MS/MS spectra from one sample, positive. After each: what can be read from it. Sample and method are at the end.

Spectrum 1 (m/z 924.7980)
313.2966 -> I=48, 575.5557 -> I=201 [C42H71+], 577.5636 -> I=241, 578.4979 -> I=42, 601.5421 -> I=81, 603.5742 -> I=106 [C43H73N+•], 625.5558 -> I=268 [C42H73O3+], 627.5569 -> I=134 [C38H75O6+], 651.5555 -> I=392 [C40H75O6+], 889.7983 -> I=64, 907.7938 -> I=999 [C59H105NO5+•], 908.7238 -> I=83
-> Ion formula probably C59H106NO6+. Estimated probability 0.88. tR 1641 s.

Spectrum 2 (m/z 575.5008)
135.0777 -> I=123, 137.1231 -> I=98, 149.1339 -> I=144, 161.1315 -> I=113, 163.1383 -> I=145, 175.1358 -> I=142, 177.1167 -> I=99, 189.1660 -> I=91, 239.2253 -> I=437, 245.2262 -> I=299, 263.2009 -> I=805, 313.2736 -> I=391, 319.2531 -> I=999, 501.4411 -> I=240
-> Ion formula probably C37H67O4+. tR 1628 s.

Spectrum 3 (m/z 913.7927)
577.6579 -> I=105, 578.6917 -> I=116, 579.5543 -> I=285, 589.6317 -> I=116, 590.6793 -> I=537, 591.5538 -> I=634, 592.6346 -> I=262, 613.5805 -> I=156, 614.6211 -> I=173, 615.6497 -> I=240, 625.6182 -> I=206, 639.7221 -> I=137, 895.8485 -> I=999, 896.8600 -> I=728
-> Ion formula probably C57H105N2O6+. This ion alone may not settle the call. tR 1634 s.

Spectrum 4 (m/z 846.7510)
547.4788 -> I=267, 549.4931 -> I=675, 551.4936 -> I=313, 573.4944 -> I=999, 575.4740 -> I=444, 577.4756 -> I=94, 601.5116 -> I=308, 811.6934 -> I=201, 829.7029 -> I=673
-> Ion formula probably C53H100NO6+. This scan alone may not settle the call. tR 1630 s.

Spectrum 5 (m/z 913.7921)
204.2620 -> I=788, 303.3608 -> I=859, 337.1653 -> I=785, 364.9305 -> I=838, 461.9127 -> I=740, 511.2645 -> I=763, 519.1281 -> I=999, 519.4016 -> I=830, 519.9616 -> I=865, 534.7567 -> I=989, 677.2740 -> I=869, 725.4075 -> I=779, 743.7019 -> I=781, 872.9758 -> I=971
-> Ion formula probably C57H105N2O6+. This ion alone may not settle the call. tR 1626 s.

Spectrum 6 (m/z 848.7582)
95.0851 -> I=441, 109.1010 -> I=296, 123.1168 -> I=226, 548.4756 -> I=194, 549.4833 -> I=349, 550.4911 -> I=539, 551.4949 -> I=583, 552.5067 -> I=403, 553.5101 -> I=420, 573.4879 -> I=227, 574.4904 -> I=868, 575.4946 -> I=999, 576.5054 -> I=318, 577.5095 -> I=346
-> Ion formula probably C53H100NO6+. What was isolated is the M+2 isotope of that ion. tR 1630 s.

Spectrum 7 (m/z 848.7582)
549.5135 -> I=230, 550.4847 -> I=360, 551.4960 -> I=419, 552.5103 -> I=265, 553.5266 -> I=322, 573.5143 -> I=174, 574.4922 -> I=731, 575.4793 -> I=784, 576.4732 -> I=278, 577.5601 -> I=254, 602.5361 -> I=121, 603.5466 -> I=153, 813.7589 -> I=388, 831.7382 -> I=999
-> Ion formula probably C53H100NO6+. What was isolated is the M+2 isotope of that ion. tR 1631 s.

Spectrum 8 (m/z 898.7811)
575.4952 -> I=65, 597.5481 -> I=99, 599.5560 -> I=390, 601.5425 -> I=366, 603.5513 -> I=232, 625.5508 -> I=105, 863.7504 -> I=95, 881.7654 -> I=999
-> Ion formula probably C57H104NO6+. tR 1636 s.

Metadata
Sample origin: Homo sapiens
Extract: modified Folch chloroform/methanol
Material: plasma
Method: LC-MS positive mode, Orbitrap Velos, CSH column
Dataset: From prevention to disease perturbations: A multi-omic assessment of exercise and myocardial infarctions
